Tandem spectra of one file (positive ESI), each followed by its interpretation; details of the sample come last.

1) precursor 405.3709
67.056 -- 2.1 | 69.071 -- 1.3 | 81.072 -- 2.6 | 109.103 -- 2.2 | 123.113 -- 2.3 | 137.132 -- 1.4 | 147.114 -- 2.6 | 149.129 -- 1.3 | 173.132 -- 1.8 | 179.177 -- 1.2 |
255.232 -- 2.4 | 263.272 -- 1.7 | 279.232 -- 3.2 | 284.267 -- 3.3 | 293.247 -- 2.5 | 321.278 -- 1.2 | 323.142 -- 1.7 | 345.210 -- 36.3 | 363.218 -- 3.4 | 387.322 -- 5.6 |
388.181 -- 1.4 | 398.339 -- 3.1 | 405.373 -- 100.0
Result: Tentative composition C27H49O2+. A better scan would help confirm this. Eluted at 130 s.

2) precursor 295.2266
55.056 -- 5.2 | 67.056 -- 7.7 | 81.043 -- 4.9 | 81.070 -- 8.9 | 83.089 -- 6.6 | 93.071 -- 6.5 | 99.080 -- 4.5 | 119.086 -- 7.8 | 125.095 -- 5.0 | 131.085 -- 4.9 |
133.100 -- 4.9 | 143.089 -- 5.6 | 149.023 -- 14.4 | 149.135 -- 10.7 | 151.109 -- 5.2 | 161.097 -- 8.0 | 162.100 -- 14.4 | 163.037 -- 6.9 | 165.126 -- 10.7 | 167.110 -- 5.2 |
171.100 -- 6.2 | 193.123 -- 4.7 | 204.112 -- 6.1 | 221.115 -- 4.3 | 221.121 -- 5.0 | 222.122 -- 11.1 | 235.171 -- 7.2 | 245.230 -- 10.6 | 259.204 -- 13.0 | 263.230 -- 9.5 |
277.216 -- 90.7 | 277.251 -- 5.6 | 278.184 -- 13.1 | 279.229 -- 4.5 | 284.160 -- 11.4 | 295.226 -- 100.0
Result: Ion formula C18H31O3+; adduct and structure open. Eluted at 130 s.

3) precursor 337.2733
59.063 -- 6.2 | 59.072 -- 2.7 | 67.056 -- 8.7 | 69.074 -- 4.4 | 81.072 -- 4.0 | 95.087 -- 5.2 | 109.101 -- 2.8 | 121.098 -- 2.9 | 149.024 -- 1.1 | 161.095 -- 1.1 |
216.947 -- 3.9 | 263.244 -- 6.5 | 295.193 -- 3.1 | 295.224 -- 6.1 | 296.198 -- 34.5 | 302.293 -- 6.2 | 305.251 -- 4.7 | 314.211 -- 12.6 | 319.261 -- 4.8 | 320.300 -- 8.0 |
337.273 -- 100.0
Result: Tentative composition C21H37O3+. Eluted at 132 s.

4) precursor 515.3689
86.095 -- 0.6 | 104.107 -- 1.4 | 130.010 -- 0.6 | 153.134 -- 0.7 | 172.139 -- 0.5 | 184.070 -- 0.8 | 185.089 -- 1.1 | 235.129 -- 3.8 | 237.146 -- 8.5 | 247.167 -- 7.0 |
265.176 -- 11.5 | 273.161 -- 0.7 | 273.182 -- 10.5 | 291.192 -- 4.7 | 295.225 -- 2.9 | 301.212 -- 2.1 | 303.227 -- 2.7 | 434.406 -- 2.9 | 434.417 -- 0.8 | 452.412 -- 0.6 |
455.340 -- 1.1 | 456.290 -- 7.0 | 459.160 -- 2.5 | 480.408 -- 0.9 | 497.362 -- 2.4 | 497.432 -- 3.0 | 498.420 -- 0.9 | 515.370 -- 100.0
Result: Fragments with one fitting formula: 104.107 C5H14NO+, 86.095 C5H12N+. Formula: undetermined. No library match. Eluted at 121 s.

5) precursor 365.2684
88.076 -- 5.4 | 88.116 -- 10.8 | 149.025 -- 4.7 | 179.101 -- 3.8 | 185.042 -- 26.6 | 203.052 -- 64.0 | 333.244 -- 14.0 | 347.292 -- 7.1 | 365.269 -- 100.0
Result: Mass differences fit CH4O to 333.244. Fragments with one fitting formula: 88.076 C4H10NO+. Formula: undetermined. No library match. Eluted at 132 s.

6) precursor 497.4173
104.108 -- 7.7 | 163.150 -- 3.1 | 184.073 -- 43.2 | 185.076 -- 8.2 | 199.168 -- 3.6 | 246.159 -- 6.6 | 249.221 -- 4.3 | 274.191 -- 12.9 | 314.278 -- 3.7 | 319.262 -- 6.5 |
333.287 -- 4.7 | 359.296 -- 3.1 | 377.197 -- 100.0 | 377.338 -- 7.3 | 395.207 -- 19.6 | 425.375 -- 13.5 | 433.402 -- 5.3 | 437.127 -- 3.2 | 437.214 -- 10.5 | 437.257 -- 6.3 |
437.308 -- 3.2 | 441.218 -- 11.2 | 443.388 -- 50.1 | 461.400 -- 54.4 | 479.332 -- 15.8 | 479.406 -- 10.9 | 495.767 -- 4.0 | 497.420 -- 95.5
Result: Mass differences fit H2O to 479.406, 3 H2O to 443.388. Formula: undetermined. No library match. Eluted at 130 s.

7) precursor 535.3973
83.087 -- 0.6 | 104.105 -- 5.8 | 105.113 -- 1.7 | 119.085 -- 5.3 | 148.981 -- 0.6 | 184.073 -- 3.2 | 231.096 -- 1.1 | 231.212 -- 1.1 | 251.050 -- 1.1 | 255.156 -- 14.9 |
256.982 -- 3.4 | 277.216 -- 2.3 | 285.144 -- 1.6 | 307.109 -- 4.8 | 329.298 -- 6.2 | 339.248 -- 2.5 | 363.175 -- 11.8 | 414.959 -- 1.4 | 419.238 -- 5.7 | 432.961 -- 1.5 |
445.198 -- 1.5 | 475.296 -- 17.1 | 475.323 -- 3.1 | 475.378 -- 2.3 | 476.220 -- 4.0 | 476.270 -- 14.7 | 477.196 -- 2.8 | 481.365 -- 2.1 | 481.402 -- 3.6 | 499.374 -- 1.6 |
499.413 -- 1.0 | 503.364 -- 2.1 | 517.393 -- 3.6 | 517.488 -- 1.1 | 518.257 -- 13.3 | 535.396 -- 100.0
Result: Mass differences fit 3 H2O to 481.365, C2H4O2 to 475.378. Fragments with one fitting formula: 119.085 C9H11+, 105.113 C3H13N4+. Formula: undetermined. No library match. Eluted at 115 s.

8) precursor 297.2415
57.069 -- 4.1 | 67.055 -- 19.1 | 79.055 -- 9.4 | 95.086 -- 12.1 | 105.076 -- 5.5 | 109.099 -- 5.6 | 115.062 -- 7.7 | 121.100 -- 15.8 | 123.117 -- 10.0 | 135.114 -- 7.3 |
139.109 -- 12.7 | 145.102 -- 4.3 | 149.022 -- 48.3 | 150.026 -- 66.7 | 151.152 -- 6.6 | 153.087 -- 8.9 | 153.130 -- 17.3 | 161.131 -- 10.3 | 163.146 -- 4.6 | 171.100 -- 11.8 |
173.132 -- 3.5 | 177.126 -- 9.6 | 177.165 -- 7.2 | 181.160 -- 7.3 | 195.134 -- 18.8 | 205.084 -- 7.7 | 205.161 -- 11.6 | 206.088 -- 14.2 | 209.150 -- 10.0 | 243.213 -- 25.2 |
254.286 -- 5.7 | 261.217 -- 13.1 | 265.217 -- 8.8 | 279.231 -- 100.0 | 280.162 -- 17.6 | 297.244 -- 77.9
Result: Ion formula C18H33O3+; adduct and structure open. Eluted at 140 s.

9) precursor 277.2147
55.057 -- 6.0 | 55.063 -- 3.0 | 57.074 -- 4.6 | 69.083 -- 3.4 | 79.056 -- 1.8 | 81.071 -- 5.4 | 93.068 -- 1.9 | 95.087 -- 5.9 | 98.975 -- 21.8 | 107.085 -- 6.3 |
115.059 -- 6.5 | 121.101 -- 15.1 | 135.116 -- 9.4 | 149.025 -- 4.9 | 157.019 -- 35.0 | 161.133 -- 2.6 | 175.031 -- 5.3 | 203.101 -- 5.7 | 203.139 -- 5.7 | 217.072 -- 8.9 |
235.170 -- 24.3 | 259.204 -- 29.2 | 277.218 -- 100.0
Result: Tentative composition C18H29O2+. Eluted at 129 s.

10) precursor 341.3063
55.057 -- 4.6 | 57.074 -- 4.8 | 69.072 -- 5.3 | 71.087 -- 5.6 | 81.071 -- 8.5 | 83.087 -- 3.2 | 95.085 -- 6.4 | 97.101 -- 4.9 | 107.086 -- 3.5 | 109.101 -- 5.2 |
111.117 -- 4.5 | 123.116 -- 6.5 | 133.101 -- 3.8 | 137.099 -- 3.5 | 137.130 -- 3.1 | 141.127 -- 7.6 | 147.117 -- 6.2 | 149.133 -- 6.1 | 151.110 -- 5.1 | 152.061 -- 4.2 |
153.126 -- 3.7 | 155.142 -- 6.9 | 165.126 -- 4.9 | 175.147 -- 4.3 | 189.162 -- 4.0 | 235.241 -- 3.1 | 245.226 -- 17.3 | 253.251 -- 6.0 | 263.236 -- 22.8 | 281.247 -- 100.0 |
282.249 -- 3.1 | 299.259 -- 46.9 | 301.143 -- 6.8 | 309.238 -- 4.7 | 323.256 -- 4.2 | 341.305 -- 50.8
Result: Tentative composition C21H41O3+. Likely class: Fatty Acyls. Possibly formed in the source. Eluted at 115 s.
Peak formulas, by exact mass: 71.087 = C5H11+; 81.071 = C6H9+; 95.085 = C7H11+; 97.101 = C7H13+; 109.101 = C8H13+; 111.117 = C8H15+; 123.116 = C9H15+; 141.127 = C9H17O+; 147.117 = C11H15+ loss of C10H26O3; 149.133 = C11H17+ loss of C10H24O3; 175.147 = C13H19+ loss of C8H22O3; 245.226 = C18H29+ loss of C3H12O3; 253.251 = C17H33O+ loss of C4H8O2; 263.236 = C18H31O+ loss of C3H10O2; 281.247 = C18H33O2+ loss of C3H8O; 299.259 = C18H35O3+ loss of C3H6; 341.305 = C21H41O3+ precursor

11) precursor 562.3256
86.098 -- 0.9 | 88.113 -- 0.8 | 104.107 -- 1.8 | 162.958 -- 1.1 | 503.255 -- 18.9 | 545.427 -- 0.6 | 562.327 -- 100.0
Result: C26H54KNO7P+; most likely C26H54NO7P as [M+K]+. No structure assigned. Likely class: Glycerophospholipids. Eluted at 141 s.
Peak formulas, by exact mass: 88.113 = C5H14N+; 104.107 = C5H14NO+; 503.255 = C23H45KO7P+ loss of C3H9N; 562.327 = C26H54KNO7P+ precursor

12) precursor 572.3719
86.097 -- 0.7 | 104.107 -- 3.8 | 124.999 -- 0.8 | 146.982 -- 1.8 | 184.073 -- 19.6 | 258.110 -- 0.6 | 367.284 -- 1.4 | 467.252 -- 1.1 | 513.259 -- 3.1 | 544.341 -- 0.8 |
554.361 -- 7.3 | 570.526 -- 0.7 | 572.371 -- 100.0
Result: A weak lead: LPC 22:4, C30H54NO7P, [M+H]+. Eluted at 112 s.
Peak formulas, by exact mass: 104.107 = C5H14NO+; 124.999 = C2H6O4P+; 184.073 = C5H15NO4P+; 367.284 = C22H39O4+; 544.341 = C28H51NO7P+ loss of C2H4; 554.361 = C30H53NO6P+ loss of H2O; 572.371 = C30H55NO7P+ precursor

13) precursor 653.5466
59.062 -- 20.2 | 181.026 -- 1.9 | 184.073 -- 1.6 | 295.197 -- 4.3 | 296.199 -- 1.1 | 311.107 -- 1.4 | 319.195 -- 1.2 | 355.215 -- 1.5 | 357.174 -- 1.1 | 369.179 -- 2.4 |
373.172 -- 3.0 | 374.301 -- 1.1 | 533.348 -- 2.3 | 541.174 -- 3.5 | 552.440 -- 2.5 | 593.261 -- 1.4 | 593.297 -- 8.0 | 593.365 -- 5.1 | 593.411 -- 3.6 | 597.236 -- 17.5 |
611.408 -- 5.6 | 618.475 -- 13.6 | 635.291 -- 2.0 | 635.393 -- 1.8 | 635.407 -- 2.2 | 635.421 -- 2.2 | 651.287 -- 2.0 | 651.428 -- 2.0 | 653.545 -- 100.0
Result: Tentative composition C38H73N2O6+. This ion alone may not settle the call. Eluted at 131 s.

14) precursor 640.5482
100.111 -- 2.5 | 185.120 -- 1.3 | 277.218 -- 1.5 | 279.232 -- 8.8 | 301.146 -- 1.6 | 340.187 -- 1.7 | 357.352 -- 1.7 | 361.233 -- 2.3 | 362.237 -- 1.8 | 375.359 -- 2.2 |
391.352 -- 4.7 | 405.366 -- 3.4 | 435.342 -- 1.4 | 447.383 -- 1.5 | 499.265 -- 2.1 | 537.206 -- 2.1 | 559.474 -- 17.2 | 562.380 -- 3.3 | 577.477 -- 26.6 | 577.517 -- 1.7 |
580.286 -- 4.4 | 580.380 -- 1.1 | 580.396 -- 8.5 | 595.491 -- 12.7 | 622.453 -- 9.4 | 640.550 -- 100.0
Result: Mass differences fit C2H7N to 595.491. Fragments with one fitting formula: 100.111 C6H14N+. Formula: undetermined. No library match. Eluted at 129 s.

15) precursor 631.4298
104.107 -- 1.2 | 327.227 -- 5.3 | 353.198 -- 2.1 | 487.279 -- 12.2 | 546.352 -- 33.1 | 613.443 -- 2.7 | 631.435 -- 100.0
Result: Tentative composition C36H64KO6+. This ion alone may not settle the call. Eluted at 144 s.

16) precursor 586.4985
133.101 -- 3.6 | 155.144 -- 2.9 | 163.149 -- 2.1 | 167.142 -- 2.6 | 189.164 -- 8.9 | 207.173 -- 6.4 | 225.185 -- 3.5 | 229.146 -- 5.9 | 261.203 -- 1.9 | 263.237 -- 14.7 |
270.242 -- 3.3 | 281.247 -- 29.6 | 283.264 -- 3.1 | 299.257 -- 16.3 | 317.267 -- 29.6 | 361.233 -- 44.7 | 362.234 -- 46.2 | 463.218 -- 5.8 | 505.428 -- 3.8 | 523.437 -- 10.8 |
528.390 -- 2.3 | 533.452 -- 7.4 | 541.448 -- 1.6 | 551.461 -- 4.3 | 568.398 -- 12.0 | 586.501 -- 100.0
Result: Fragments with one fitting formula: 155.144 C10H19O+, 133.101 C10H13+. Formula: undetermined. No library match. Eluted at 110 s.

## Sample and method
Source: Homo sapiens
Preparation in this study: Serum lipid extraction.
Method: LC-QTOF positive mode
Clinical group: benign multiple sclerosis
Material: serum
Data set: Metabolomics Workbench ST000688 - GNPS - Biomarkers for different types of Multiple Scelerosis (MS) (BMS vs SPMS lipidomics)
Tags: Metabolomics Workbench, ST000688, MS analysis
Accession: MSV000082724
